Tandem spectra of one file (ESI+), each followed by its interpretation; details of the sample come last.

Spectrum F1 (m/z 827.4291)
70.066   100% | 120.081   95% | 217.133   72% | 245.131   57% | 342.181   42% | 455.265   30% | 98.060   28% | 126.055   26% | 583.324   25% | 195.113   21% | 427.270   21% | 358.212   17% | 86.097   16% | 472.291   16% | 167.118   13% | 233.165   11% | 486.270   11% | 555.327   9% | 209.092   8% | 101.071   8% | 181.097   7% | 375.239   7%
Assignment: Ion C40H59N8O11+, likely [M+H]+ of C40H58N8O11; structure open. (p = 0.89). CE 35.
Peak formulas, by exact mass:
  m/z 70.066 C4H8N+
  m/z 86.097 C5H12N+
  m/z 98.060 C5H8NO+
  m/z 101.071 C4H9N2O+
  m/z 120.081 C8H10N+
  m/z 126.055 C6H8NO2+
  m/z 167.118 C9H15N2O+
  m/z 181.097 C9H13N2O2+
  m/z 195.113 C10H15N2O2+
  m/z 209.092 C10H13N2O3+
  m/z 217.133 C13H17N2O+
  m/z 233.165 C14H21N2O+
  m/z 342.181 C17H22N6O2+•
  m/z 358.212 C18H26N6O2+•

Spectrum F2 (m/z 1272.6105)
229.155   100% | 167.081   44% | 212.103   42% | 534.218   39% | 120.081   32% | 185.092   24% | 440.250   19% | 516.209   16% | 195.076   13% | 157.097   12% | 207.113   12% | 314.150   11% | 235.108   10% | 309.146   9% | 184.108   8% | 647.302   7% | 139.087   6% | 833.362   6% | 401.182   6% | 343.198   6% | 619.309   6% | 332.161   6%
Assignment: Low-mass fragments fit 167.081 C8H11N2O2+, 157.097 C7H13N2O2+, 139.087 C7H11N2O+, 120.081 C8H10N+. Possible markers: 120.081 (phenylalanine immonium). No formula scored well. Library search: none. CE 35.

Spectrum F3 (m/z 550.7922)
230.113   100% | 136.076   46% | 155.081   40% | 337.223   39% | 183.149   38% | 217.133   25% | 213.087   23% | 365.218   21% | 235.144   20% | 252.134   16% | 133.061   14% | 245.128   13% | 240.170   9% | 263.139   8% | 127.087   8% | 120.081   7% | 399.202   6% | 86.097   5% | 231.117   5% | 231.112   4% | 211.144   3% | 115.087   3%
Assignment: Low-mass fragments fit 155.081 C7H11N2O2+, 136.076 C8H10NO+, 127.087 C6H11N2O+, 120.081 C8H10N+. Possible markers: 136.076 (tyrosine immonium). No formula scored well. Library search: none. CE 35.

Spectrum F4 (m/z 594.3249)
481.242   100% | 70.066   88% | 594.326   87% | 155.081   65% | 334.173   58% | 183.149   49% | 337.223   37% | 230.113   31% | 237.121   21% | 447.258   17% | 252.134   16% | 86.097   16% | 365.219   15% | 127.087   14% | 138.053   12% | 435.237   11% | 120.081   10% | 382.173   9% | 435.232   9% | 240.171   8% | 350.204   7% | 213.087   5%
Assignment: Tentative composition C30H45N5NaO6+. (p = 0.56). CE 35.
Peak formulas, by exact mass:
  m/z 70.066 C4H8N+
  m/z 86.097 C5H12N+
  m/z 120.081 C8H10N+
  m/z 127.087 C6H11N2O+
  m/z 138.053 C5H9NNaO2+
  m/z 155.081 C7H11N2O2+
  m/z 183.149 C10H19N2O+
  m/z 213.087 C9H13N2O4+
  m/z 230.113 C9H16N3O4+
  m/z 240.171 C12H22N3O2+
  m/z 252.134 C12H18N3O3+
  m/z 350.204 C13H28N5O6+
  m/z 365.219 C18H29N4O4+
  m/z 435.237 C23H32N4NaO3+
  m/z 447.258 C21H36N4NaO5+
  m/z 481.242 C24H34N4NaO5+
  m/z 594.326 precursor

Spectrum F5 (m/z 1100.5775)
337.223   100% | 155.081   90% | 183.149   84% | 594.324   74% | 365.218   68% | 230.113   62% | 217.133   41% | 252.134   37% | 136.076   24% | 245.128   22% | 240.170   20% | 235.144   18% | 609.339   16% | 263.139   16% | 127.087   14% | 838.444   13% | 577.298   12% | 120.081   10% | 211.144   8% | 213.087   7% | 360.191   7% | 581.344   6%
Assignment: Tentatively CCC(C)C(NC(=O)C1CCCN1C(=O)CNC(=O)C1CCCN1C(=O)C(Cc1ccccc1)NC(=O)C1CCCN1C(=O)C(Cc1ccc(O)cc1)NC(=O)C(N)C(C)C)C(=O)N1CCCC1C(=O)NC(CC(N)=O)C(=O)O or a related isomer (C55H77N11O13, [M+H]+). Class: Carboxylic acids and derivatives. (p = 0.51). CE 35.
Peak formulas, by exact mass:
  m/z 120.081 C8H10N+
  m/z 127.087 C6H11N2O+
  m/z 136.076 C8H10NO+
  m/z 155.081 C7H11N2O2+
  m/z 183.149 C10H19N2O+
  m/z 211.144 C11H19N2O2+
  m/z 213.087 C9H13N2O4+
  m/z 217.133 C13H17N2O+
  m/z 230.113 C9H16N3O4+
  m/z 235.144 C13H19N2O2+
  m/z 240.170 C12H22N3O2+
  m/z 245.128 C14H17N2O2+
  m/z 252.134 C12H18N3O3+
  m/z 263.139 C14H19N2O3+
Chance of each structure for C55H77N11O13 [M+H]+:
  CCC(C)C(NC(=O)C1CCCN1C(=O)CNC(=O)C1CCCN1C(=O)C(Cc1ccccc1)NC(=O)C1CCCN1C(=O)C(Cc1ccc(O)cc1)NC(=O)C(N)C(C)C)C(=O)N1CCCC1C(=O)NC(CC(N)=O)C(=O)O: 0.20
  other: 0.80

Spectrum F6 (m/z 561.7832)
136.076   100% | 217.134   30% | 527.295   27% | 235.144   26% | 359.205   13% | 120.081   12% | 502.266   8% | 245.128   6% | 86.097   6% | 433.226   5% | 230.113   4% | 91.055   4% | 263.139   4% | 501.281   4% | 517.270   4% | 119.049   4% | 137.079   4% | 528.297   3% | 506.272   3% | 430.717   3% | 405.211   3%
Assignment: Low-mass fragments fit 136.076 C8H10NO+, 120.081 C8H10N+, 86.097 C5H12N+. Possible markers: 136.076 (tyrosine immonium). No formula scored well. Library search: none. CE 35.

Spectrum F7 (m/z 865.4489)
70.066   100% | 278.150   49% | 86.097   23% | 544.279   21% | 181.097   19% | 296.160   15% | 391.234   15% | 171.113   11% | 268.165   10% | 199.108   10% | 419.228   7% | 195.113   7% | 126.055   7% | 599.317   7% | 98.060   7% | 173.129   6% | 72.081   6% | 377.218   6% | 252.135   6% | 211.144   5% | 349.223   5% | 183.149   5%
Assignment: Tentative composition C40H65N8O11S+. (p = 0.77). CE 35.
Peak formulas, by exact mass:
  m/z 70.066 C4H8N+
  m/z 72.081 C4H10N+
  m/z 86.097 C5H12N+
  m/z 98.060 C5H8NO+
  m/z 126.055 C6H8NO2+
  m/z 171.113 C8H15N2O2+
  m/z 173.129 C8H17N2O2+
  m/z 183.149 C10H19N2O+
  m/z 199.108 C9H15N2O3+
  m/z 211.144 C11H19N2O2+
  m/z 252.135 C12H18N3O3+
  m/z 268.165 C13H22N3O3+
  m/z 278.150 C14H20N3O3+
  m/z 296.160 C14H22N3O4+

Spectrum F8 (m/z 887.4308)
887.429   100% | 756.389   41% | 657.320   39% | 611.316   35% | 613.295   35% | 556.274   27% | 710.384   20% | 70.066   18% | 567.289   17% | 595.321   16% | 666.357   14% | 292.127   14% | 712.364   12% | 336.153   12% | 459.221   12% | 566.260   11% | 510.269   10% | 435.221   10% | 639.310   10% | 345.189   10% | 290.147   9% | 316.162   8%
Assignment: Tentative composition C40H64N8NaO11S+. This ion alone may not settle the call. (p = 0.76). CE 35.
Peak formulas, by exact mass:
  m/z 70.066 C4H8N+
  m/z 290.147 C13H21N3NaO3+
  m/z 292.127 C12H19N3NaO4+
  m/z 316.162 C12H22N5O5+
  m/z 887.429 precursor

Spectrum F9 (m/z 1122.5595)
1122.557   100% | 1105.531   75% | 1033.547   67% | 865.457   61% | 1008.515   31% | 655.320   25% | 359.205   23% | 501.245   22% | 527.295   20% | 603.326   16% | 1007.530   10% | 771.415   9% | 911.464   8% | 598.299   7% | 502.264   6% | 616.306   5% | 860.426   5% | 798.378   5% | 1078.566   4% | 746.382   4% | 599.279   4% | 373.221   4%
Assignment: Composition C55H77N11NaO13+; not identified further. This ion alone may not settle the call. CE 35.

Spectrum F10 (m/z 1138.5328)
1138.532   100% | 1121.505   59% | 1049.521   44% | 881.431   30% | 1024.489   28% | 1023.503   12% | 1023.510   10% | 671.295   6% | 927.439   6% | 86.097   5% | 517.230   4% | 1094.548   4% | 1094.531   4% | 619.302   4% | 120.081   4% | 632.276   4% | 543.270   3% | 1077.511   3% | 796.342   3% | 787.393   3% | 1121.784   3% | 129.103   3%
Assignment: Ion C55H77KN11O13+, likely [M+K]+ of C55H77N11O13; structure open. Class: Carboxylic acids and derivatives. This ion alone may not settle the call. (p = 0.84). CE 35.
Peak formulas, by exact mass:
  m/z 86.097 C5H12N+
  m/z 120.081 C8H10N+
  m/z 129.103 C6H13N2O+
  m/z 1023.510 C51H72KN10O10+
  m/z 1094.548 C54H77KN11O11+ loss of CO2
  m/z 1121.505 C55H74KN10O13+ loss of NH3
  m/z 1138.532 precursor

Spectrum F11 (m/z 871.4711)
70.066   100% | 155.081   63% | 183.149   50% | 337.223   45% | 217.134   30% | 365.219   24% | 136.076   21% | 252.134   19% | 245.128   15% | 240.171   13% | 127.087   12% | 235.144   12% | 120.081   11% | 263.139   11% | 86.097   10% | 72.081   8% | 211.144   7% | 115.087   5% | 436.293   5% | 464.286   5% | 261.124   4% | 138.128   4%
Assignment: Low-mass fragments fit 155.081 C7H11N2O2+, 136.076 C8H10NO+, 127.087 C6H11N2O+, 120.081 C8H10N+. Possible markers: 136.076 (tyrosine immonium). No formula scored well. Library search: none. CE 35.

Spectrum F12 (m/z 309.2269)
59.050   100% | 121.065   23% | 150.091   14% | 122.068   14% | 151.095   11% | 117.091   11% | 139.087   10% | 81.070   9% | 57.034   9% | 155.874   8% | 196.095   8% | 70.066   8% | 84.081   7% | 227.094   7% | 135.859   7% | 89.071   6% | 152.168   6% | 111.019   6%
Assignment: [M+H]+ of C15H32O6; best candidate, uncertain: PPG (5), CC(O)COC(C)COC(C)COC(C)COC(C)CO. Class: Organooxygen compounds. (p = 0.52). CE 35.
Peak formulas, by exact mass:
  m/z 57.034 C3H5O+
  m/z 59.050 C3H7O+
  m/z 81.070 C6H9+
  m/z 117.091 C6H13O2+
  m/z 121.065 C8H9O+
Chance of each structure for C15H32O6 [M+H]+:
  PPG (5), CC(O)COC(C)COC(C)COC(C)COC(C)CO: 0.52
  CC(O)COC(C)COCC(C)OCC(C)OCC(C)O: 0.18
  other: 0.30

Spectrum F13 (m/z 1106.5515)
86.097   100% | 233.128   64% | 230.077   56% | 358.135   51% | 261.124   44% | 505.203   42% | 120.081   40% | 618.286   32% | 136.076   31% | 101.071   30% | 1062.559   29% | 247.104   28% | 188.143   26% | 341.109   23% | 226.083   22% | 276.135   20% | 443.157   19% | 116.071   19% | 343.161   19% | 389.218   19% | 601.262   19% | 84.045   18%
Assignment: Tentative composition C53H76N11O15+. (p = 0.56). CE 35.
Peak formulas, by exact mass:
  m/z 84.045 C4H6NO+
  m/z 86.097 C5H12N+
  m/z 101.071 C4H9N2O+
  m/z 116.071 C5H10NO2+
  m/z 120.081 C8H10N+
  m/z 136.076 C8H10NO+
  m/z 188.143 C13H18N+
  m/z 226.083 C9H12N3O4+
  m/z 230.077 C8H12N3O5+
  m/z 233.128 C13H17N2O2+
  m/z 247.104 C8H15N4O5+
  m/z 261.124 C14H17N2O3+
  m/z 276.135 C14H18N3O3+
  m/z 343.161 C14H23N4O6+

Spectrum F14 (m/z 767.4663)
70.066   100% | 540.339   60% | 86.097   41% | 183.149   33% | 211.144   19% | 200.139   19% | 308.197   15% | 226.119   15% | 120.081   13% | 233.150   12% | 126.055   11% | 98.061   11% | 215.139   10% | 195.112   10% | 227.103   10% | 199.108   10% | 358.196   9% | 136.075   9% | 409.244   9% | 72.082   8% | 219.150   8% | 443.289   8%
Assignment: Low-mass fragments fit 126.055 C6H8NO2+, 120.081 C8H10N+, 98.061 C5H8NO+, 86.097 C5H12N+. Possible markers: 86.097 (leucine or isoleucine immonium). No formula scored well. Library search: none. CE 35.

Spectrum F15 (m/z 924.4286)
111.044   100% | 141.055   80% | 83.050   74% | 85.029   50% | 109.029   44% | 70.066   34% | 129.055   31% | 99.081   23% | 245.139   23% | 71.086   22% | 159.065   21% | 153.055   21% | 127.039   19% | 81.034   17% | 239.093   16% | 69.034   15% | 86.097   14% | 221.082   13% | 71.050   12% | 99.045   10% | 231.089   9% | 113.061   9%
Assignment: Low-mass fragments fit 159.065 C7H11O4+, 153.055 C8H9O3+, 141.055 C7H9O3+, 129.055 C6H9O3+, 127.039 C6H7O3+, 111.044 C6H7O2+, 109.029 C6H5O2+, 99.081 C6H11O+, 83.050 C5H7O+. No formula scored well. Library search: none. CE 35.

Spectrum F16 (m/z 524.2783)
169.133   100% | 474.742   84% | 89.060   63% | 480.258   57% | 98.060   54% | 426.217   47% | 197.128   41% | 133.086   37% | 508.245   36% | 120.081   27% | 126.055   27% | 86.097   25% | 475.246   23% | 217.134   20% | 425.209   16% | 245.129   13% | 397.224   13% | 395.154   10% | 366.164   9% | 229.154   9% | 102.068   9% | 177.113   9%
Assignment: Low-mass fragments fit 169.133 C9H17N2O+, 133.086 C6H13O3+, 126.055 C6H8NO2+, 120.081 C8H10N+, 98.060 C5H8NO+, 89.060 C4H9O2+, 86.097 C5H12N+. Possible markers: 133.086 (polyethylene glycol unit), 120.081 (phenylalanine immonium), 89.060 (polyethylene glycol unit). No formula scored well. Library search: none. CE 35.

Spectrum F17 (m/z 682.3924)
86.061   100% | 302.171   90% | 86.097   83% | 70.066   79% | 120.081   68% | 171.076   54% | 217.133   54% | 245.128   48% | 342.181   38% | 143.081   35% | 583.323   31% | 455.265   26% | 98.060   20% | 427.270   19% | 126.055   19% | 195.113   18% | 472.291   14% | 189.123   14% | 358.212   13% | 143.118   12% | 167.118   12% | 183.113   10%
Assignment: Tentative composition C35H52N7O7+. (p = 0.57). CE 35.
Peak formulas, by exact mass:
  m/z 70.066 C4H8N+
  m/z 86.061 C4H8NO+
  m/z 86.097 C5H12N+
  m/z 98.060 C5H8NO+
  m/z 120.081 C8H10N+
  m/z 126.055 C6H8NO2+
  m/z 143.081 C6H11N2O2+
  m/z 143.118 C7H15N2O+
  m/z 167.118 C9H15N2O+
  m/z 171.076 C7H11N2O3+
  m/z 183.113 C9H15N2O2+
  m/z 189.123 C8H17N2O3+
  m/z 195.113 C10H15N2O2+
  m/z 217.133 C13H17N2O+
  m/z 245.128 C14H17N2O2+
  m/z 302.171 C13H24N3O5+
  m/z 342.181 C19H24N3O3+
  m/z 358.212 C20H28N3O3+
  m/z 472.291 C25H38N5O4+
  m/z 583.323 C30H43N6O6+ loss of C5H9NO

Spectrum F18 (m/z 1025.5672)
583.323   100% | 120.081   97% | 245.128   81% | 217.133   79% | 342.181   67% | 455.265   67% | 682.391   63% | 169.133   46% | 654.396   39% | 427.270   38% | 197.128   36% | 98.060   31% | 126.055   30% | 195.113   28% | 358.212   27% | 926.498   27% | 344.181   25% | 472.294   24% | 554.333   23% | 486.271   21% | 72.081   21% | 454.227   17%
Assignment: Tentative composition C50H77N10O13+. (p = 0.51). CE 35.
Peak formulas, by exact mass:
  m/z 72.081 C4H10N+
  m/z 98.060 C5H8NO+
  m/z 120.081 C8H10N+
  m/z 126.055 C6H8NO2+
  m/z 169.133 C9H17N2O+
  m/z 195.113 C10H15N2O2+
  m/z 197.128 C10H17N2O2+
  m/z 217.133 C13H17N2O+
  m/z 245.128 C14H17N2O2+
  m/z 358.212 C20H28N3O3+
  m/z 583.323 C29H47N2O10+
  m/z 926.498 C45H68N9O12+ loss of C5H9NO

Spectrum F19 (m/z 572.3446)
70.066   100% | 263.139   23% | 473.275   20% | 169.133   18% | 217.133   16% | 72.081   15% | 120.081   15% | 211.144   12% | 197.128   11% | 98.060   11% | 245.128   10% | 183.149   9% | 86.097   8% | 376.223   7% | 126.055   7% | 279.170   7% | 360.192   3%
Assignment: Tentatively CC(C)CC(NC(=O)C(Cc1ccccc1)NC(=O)C1CCCN1C(=O)C1CCCN1C(=O)C(N)C(C)C)C(=O)O or a related isomer (C30H45N5O6, [M+H]+). Class: Polypeptides. (p = 0.60). CE 35.
Peak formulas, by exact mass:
  m/z 70.066 C4H8N+
  m/z 72.081 C4H10N+
  m/z 86.097 C5H12N+
  m/z 98.060 C5H8NO+
  m/z 120.081 C8H10N+
  m/z 126.055 C6H8NO2+
  m/z 169.133 C9H17N2O+
  m/z 183.149 C10H19N2O+
  m/z 197.128 C10H17N2O2+
  m/z 211.144 C11H19N2O2+
  m/z 217.133 C13H17N2O+
  m/z 245.128 C14H17N2O2+
  m/z 263.139 C14H19N2O3+
  m/z 279.170 C15H23N2O3+
  m/z 376.223 C20H30N3O4+
  m/z 473.275 C25H37N4O5+ loss of C5H9NO
Chance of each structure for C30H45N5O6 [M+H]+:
  CC(C)CC(NC(=O)C(Cc1ccccc1)NC(=O)C1CCCN1C(=O)C1CCCN1C(=O)C(N)C(C)C)C(=O)O: 0.60
  other: 0.40

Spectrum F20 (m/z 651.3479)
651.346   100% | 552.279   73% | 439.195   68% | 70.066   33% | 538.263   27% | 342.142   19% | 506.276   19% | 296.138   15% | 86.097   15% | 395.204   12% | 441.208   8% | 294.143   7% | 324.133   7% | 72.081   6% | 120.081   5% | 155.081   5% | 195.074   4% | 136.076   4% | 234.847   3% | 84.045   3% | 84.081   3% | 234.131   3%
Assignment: Tentatively CCC(C)C(NC(=O)C1CCCN1C(=O)C(Cc1ccccc1)NC(=O)C1CCCN1C(=O)CN)C(=O)NC(C(=O)O)C(C)C or a related isomer (C32H48N6O7, [M+Na]+). Class: Polypeptides. This ion alone may not settle the call. (p = 0.52). CE 35.
Peak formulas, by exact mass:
  m/z 70.066 C4H8N+
  m/z 72.081 C4H10N+
  m/z 84.045 C4H6NO+
  m/z 84.081 C5H10N+
  m/z 86.097 C5H12N+
  m/z 120.081 C8H10N+
  m/z 136.076 C8H10NO+
  m/z 155.081 C7H11N2O2+
  m/z 195.074 C7H12N2NaO3+
  m/z 294.143 C12H21N3NaO4+
  m/z 324.133 C16H19N3NaO3+
  m/z 441.208 C16H30N6NaO7+
  m/z 538.263 C26H37N5NaO6+
  m/z 552.279 C27H39N5NaO6+ loss of C5H9NO
  m/z 651.346 precursor

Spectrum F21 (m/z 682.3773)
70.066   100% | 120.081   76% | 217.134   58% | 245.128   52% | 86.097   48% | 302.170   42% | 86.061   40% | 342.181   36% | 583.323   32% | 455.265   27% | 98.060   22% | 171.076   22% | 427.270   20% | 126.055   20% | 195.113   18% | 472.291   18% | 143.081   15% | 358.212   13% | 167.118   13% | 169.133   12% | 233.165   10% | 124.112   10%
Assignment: Low-mass fragments fit 171.076 C7H11N2O3+, 169.133 C9H17N2O+, 167.118 C9H15N2O+, 143.081 C6H11N2O2+, 126.055 C6H8NO2+, 124.112 C8H14N+, 120.081 C8H10N+, 98.060 C5H8NO+, 86.097 C5H12N+, 86.061 C4H8NO+. Possible markers: 120.081 (phenylalanine immonium), 86.097 (leucine or isoleucine immonium). No formula scored well. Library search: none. CE 35.

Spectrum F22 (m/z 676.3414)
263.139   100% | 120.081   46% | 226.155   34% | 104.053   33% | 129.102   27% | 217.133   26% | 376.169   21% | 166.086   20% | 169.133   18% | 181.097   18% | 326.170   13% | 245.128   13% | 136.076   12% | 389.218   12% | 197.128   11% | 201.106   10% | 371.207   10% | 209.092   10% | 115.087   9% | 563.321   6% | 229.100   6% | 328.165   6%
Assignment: Low-mass fragments fit 169.133 C9H17N2O+, 136.076 C8H10NO+, 129.102 C6H13N2O+, 120.081 C8H10N+, 115.087 C5H11N2O+. Possible markers: 120.081 (phenylalanine immonium). No formula scored well. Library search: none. CE 35.
